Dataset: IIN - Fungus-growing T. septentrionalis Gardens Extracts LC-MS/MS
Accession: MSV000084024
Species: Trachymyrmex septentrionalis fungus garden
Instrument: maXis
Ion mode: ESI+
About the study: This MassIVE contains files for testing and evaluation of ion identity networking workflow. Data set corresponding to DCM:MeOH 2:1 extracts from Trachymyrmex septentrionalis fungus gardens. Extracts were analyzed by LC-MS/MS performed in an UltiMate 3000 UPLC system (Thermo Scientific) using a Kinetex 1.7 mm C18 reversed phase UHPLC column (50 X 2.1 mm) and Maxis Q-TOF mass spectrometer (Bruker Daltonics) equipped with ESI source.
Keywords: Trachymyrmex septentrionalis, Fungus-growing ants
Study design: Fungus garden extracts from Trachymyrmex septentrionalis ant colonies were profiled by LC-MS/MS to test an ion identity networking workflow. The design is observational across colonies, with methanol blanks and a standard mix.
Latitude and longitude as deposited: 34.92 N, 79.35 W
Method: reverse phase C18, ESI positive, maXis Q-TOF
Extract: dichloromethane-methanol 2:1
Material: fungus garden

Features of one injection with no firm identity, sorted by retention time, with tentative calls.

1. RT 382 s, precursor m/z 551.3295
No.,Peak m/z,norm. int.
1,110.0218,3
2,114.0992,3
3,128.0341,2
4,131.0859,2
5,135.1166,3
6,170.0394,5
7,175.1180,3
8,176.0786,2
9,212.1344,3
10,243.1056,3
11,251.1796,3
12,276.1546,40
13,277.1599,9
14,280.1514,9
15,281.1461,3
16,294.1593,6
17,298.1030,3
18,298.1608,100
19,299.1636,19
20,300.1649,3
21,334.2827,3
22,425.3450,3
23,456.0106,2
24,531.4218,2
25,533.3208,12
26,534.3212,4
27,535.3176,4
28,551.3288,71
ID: C27H48N2NaO8+; most likely C27H48N2O8 as [M+Na]+. No structure assigned.
Candidates for C27H48N2O8 [M+Na]+, with the chance of each: serratamolide D, CCCCCCCCC1CC(O)=NC(CO)C(=O)OC(CCCCCCC)CC(O)=NC(CO)C(=O)O1 (0.43) | something else (0.57)
Peaks: 276.1546 C14H23NNaO3+ | 280.1514 C13H23NNaO4+ | 533.3208 C27H46N2NaO7+ loss of H2O | 551.3288 C27H48N2NaO8+ precursor

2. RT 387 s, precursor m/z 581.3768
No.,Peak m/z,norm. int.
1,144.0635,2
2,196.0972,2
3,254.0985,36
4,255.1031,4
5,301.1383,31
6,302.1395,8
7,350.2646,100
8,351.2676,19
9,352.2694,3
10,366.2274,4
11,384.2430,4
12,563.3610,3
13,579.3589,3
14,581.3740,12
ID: C29H54N2NaO8+; most likely C29H54N2O8 as [M+Na]+. No structure assigned.
Candidates for C29H54N2O8 [M+Na]+, with the chance of each: CCCCCCCCCCCCCC(=O)NC(C(=O)OC1OC(CO)C(O)C(O)C1NC(=O)CCC)C(C)C (0.26) | something else (0.74)
Peaks: 254.0985 C10H17NNaO5+ | 350.2646 C19H37NNaO3+ | 581.3740 C29H54N2NaO8+ precursor

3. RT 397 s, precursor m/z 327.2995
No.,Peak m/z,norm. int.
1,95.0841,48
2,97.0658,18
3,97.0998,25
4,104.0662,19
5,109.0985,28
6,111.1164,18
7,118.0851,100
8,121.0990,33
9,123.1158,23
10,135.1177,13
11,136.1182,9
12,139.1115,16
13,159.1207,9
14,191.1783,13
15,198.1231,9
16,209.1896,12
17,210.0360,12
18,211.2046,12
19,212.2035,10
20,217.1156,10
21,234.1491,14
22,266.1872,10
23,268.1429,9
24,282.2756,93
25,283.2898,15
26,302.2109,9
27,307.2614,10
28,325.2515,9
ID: By mass alone: 118.0851 C5H12NO2+, 111.1164 C8H15+, 97.0998 C7H13+, 97.0658 C6H9O+.

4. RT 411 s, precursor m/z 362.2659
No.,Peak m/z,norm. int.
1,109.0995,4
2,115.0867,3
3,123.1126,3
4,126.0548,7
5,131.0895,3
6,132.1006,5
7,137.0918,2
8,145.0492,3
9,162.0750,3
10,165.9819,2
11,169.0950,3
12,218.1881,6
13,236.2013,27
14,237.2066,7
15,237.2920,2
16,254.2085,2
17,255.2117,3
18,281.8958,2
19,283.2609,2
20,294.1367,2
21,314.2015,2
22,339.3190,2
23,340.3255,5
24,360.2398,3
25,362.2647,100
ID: Candidate ion formulas, none certain: C22H36NO3+ 0.20. By mass alone: 115.0867 C5H11N2O+.

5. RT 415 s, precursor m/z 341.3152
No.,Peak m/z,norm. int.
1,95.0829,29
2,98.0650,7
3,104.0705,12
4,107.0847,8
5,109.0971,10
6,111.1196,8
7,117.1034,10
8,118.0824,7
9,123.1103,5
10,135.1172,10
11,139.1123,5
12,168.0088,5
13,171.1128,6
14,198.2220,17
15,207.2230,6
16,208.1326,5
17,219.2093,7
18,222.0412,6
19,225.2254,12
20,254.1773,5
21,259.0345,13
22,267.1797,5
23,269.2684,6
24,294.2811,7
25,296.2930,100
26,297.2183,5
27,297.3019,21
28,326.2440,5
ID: Tentative composition C20H41N2O2+.
Peaks: 104.0705 C4H10NO2+ | 107.0847 C8H11+ | 117.1034 C5H13N2O+ | 135.1172 C10H15+ | 139.1123 C9H15O+ | 171.1128 C8H15N2O2+ | 198.2220 C13H28N+ | 294.2811 C19H36NO+ loss of CH5NO | 296.2930 C19H38NO+ loss of CH3NO

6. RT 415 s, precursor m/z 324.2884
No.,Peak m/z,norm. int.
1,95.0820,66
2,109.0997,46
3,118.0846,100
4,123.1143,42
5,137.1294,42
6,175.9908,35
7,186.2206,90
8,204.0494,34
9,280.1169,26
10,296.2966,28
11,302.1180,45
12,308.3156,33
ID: Tentative composition C20H38NO2+. Some main peaks are unassigned, so the spectrum may be mixed.

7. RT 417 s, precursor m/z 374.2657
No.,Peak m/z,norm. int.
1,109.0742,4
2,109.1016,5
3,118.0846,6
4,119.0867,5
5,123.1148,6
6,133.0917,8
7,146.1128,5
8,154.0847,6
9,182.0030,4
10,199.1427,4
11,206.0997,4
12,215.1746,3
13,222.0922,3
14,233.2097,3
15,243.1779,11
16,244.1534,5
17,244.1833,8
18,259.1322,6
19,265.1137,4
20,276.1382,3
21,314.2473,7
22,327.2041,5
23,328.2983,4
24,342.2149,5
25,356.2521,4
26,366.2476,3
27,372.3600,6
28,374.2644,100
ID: By mass alone: 119.0867 C9H11+, 109.1016 C8H13+.

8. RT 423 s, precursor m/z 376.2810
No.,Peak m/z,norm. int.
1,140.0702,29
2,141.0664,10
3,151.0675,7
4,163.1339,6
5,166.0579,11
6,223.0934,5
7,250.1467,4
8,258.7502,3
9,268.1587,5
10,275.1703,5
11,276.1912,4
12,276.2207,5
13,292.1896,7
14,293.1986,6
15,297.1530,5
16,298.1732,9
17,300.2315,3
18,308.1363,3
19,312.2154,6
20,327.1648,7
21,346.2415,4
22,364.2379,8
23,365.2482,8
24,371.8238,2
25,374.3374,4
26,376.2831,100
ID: Tentative composition C21H39NNaO3+. This ion alone may not settle the call.
